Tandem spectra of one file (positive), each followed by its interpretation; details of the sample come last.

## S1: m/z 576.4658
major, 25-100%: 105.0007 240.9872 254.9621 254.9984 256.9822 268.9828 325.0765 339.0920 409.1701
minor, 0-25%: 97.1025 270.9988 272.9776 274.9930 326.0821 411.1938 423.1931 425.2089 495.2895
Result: Best ion formula, uncertain: C32H66NO5S+. Much of the strong signal is not assigned to this ion. Observed at 6.6 min.

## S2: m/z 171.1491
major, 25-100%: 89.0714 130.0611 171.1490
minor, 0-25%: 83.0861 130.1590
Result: Best ion formula, uncertain: C9H19N2O+. Observed at 6.5 min.

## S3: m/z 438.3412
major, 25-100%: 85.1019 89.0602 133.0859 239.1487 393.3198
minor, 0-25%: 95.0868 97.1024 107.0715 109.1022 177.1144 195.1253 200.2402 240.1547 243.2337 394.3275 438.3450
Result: Precursor loses CH3NO to 393.3198. Low-mass fragments fit 133.0859 C6H13O3+, 89.0602 C4H9O2+, 85.1019 C6H13+. Often a marker: 133.0859 (polyethylene glycol unit), 89.0602 (polyethylene glycol unit); isomers are possible. Candidate ion formulas, none certain: C22H48NO7+ 0.32. Observed at 6.6 min.

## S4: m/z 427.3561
major, 25-100%: 83.0861 [C6H11+] 427.3561 [C29H47O2+ precursor]
minor, 0-25%: 81.0705 [C6H9+] 84.0895 95.0860 [C7H11+] 97.0662 97.1026 107.0870 109.1027 121.1027 123.1172 [C9H15+] 135.1185 147.1188 151.0884 167.0557 324.3258 409.3459 [C29H45O+ (loss of H2O)] 411.3627
Result: Composition C29H47O2+; not identified further. This scan alone may not settle the call. Estimated probability 0.98. Observed at 6.2 min.

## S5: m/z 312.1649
major, 25-100%: 89.0602 [C4H9O2+] 133.0861 [C6H13O3+] 239.1487 [C10H23O6+ (loss of C2H3NO2)] 267.1438 [C11H23O7+ (loss of CH3NO)]
minor, 0-25%: 91.0556 95.0870 109.1021 [C8H13+] 138.0567 145.1013 [C11H13+] 177.0680 177.1143 240.1521 253.1992 268.1002 270.2831
Result: Best ion formula, uncertain: C12H26NO8+. This spectrum alone may not be enough to confirm it. Estimated probability 0.64. Observed at 6.3 min.
Possible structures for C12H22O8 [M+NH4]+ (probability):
  O=COCCOCCOCCOCCOCCOC=O (in silico) 0.09
  O=C(O)CCOCCOCCOCCOCCC(=O)O 0.03
  something else 0.88

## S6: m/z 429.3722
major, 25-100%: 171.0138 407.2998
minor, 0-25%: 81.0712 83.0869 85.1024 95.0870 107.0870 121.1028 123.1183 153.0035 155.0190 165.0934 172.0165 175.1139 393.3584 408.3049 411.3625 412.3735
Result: Composition C29H49O2+; not identified further. This scan alone may not settle the call. Much of the strong signal is not assigned to this ion. Observed at 6.5 min.

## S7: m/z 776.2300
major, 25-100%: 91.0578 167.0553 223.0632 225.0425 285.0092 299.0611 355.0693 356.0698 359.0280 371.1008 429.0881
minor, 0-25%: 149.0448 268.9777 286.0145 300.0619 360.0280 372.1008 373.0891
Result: Likely siloxane background ion. Estimated probability 0.95. Observed at 6.3 min.

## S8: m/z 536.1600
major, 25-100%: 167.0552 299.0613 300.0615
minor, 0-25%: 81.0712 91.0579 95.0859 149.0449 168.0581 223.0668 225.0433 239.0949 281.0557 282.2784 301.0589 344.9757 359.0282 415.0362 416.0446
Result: Likely siloxane background ion. Estimated probability 0.95. Observed at 6.2 min.

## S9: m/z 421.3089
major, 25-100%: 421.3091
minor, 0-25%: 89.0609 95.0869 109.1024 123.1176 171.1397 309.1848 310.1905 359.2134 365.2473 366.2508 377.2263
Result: Precursor loses C4H8 to 365.2473. Candidate ion formulas, none certain: C29H41O2+ 0.55. Under C29H41O2+: fragment formulas: 365.2473 C25H33O2+, 309.1848 C21H25O2+, 123.1176 C9H15+. Observed at 6.5 min.

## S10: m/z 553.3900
major, 25-100%: 313.1803 [C15H30NaO3S+] 553.3892 [C30H58NaO5S+ precursor]
minor, 0-25%: 263.1981 [C15H28NaO2+] 314.1834
Result: Ion C30H58NaO5S+, likely [M+Na]+ of C30H58O5S; structure open. Estimated probability 0.71. Observed at 6.6 min.
Possible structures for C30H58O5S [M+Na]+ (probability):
  Didodecyl 3,3'-sulphinylbispropionate, CCCCCCCCCCCCOC(=O)CC[S+]([O-])CCC(=O)OCCCCCCCCCCCC 0.37
  something else 0.63

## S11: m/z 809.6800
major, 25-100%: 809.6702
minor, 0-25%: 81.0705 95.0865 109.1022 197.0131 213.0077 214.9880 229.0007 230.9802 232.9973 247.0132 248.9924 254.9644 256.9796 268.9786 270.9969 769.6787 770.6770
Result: Low-mass fragments fit 81.0705 C6H9+. Observed at 6.5 min.

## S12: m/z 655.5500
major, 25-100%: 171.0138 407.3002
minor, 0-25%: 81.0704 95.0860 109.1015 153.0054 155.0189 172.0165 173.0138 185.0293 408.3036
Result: Low-mass fragments fit 95.0860 C7H11+, 81.0704 C6H9+. Observed at 6.4 min.

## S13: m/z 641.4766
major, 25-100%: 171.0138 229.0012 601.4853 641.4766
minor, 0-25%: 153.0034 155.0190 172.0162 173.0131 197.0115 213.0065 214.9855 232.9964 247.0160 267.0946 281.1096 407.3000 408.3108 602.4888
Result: Best ion formula, uncertain: C38H66NaO6+. Another ion of the same compound would help confirm this. Observed at 6.5 min.

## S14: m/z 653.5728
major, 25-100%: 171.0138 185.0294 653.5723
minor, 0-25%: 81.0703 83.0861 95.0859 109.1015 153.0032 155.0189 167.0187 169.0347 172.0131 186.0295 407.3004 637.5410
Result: Low-mass fragments fit 109.1015 C8H13+, 95.0859 C7H11+, 81.0703 C6H9+. Observed at 6.2 min.

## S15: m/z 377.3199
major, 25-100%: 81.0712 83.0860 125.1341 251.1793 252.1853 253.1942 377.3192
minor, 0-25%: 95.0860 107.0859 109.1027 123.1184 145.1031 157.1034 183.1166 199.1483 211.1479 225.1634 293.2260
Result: Composition C28H41+; not identified further. Observed at 6.5 min.

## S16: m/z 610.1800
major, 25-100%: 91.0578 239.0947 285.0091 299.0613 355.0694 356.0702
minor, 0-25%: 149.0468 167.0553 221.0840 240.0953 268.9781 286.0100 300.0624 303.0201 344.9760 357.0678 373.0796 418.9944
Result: Likely siloxane background ion. Estimated probability 0.95. Observed at 6.5 min.

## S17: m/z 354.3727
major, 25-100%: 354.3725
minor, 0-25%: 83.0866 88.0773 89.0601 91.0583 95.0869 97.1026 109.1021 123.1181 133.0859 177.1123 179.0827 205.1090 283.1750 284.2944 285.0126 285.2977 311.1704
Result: [M+H]+ of C23H47NO; probably amylamine-C18:0, CCCCCCCCCCCCCCCCCC(=O)NCCCCC or a near isomer. Observed at 6.3 min.

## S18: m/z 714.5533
major, 25-100%: 262.2526 [C18H32N+]
minor, 0-25%: 81.0704 [C6H9+] 83.0870 93.0712 95.0869 97.1024 107.0870 109.1014 [C8H13+] 119.0872 121.1014 135.1185 250.2530 [C17H32N+] 262.2277 263.2562 280.2630 [C18H34NO+] 516.4759 517.4806 534.4875 [C34H64NO3+]
Result: A weak lead: HexCer 34:2;O3, C40H75NO9, [M+H]+. This scan alone may not settle the call. Estimated probability 0.88. Observed at 6.3 min.

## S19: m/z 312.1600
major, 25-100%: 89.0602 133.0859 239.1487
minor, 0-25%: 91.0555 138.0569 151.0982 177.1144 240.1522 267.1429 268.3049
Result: Low-mass fragments fit 133.0859 C6H13O3+, 89.0602 C4H9O2+. Often a marker: 133.0859 (polyethylene glycol unit), 89.0602 (polyethylene glycol unit); isomers are possible. Observed at 6.6 min.

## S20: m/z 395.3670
major, 25-100%: 81.0704 [C6H9+] 95.0859 [C7H11+] 133.1012 [C10H13+] 145.1011 [C11H13+] 147.1167 [C11H15+] 159.1167 [C12H15+] 395.3670 [C29H47+ precursor]
minor, 0-25%: 83.0861 [C6H11+] 85.1017 [C6H13+] 89.0603 97.1016 [C7H13+] 105.0703 [C8H9+] 107.0859 [C8H11+] 109.1015 [C8H13+] 111.1170 [C8H15+] 161.1327 [C12H17+] 173.1323 [C13H17+] 354.3723
Result: Best ion formula, uncertain: C29H47+. Estimated probability 0.88. Observed at 6.3 min.
Possible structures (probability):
  Ikshusterol, CCC(CCC(C)C1CCC2C3C(O)C=C4CC(O)CCC4(C)C3CCC12C)C(C)C as [M+H-2H2O]+ 0.19
  Stigmast-4-ene-3,6-diol, CCC(CCC(C)C1CCC2C3CC(O)C4=CC(O)CCC4(C)C3CCC12C)C(C)C as [M+H-2H2O]+ 0.04
  CCC(CCC(C)C1CCC2C3C=CC4=CC=CCC4(C)C3CCC12C)C(C)C as [M+H]+ 0.04
  something else 0.73

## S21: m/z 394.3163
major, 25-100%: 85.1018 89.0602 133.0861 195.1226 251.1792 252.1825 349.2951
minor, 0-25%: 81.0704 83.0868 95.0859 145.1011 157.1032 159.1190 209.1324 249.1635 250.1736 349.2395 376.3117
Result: Best ion formula, uncertain: C20H44NO6+. This scan alone may not settle the call. Observed at 6.5 min.

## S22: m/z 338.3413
major, 25-100%: 83.0860 [C6H11+] 95.0859 [C7H11+] 97.1016 [C7H13+] 321.3206 338.3414 [C22H44NO+ precursor]
minor, 0-25%: 81.0704 [C6H9+] 85.1018 [C6H13+] 97.0662 100.0763 [C5H10NO+] 107.0858 [C8H11+] 109.1027 111.0807 [C7H11O+] 111.1170 [C8H15+] 114.0916 [C6H12NO+] 121.1013 135.1167 [C10H15+] 149.1344 303.3044 [C22H39+ (loss of H2O + NH3)]
Result: Ion C22H44NO+, likely [M+H]+ of C22H43NO; structure open. Class: Fatty Acyls. Estimated probability 0.98. Observed at 6.2 min.

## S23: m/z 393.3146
major, 25-100%: 268.1815 [C19H24O+•] 393.3145 [C28H41O+ precursor]
minor, 0-25%: 83.0860 [C6H11+] 89.0601 95.0859 [C7H11+] 109.1013 [C8H13+] 195.1218 199.1115 [C14H15O+] 253.1582 [C18H21O+] 267.1740 [C19H23O+] 269.1858
Result: [M+H]+ of C28H40O; best candidate, uncertain: Ergosta-4,6,8(14),22-tetraen-3-one, CC(C)C(C)C=CC(C)C1CCC2=C3C=CC4=CC(=O)CCC4(C)C3CCC21C. Estimated probability 0.52. Observed at 6.6 min.
Possible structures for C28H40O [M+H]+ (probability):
  Ergosta-4,6,8(14),22-tetraen-3-one, CC(C)C(C)C=CC(C)C1CCC2=C3C=CC4=CC(=O)CCC4(C)C3CCC21C 0.52
  something else 0.48

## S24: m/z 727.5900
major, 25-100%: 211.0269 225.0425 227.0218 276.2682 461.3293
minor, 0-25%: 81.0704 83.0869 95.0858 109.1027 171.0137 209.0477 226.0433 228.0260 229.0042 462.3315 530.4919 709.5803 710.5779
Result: Precursor loses H2O to 709.5803. Low-mass fragments fit 95.0858 C7H11+, 81.0704 C6H9+. Observed at 6.5 min.

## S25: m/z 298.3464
major, 25-100%: 298.3462 [C20H44N+ precursor]
minor, 0-25%: 87.0454 89.0602 95.0868 100.0767 102.1292 133.0877 177.1138 186.2214 [C12H28N+] 187.2245 283.1788
Result: Best ion formula, uncertain: C20H44N+. Class: Organonitrogen compounds. Estimated probability 0.66. Observed at 6.6 min.

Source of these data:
Species named by the depositors: Homo sapiens
Mass spectrometer: Q Exactive
Study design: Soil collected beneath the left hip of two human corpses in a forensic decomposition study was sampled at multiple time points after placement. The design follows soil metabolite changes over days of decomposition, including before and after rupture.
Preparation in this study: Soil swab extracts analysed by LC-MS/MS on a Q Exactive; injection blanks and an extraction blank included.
Treatment: corpse decomposition
Health: pre rupture
Material: soil beneath corpse left hip
Time: 4 days since placement
Setting: pine forest
Title: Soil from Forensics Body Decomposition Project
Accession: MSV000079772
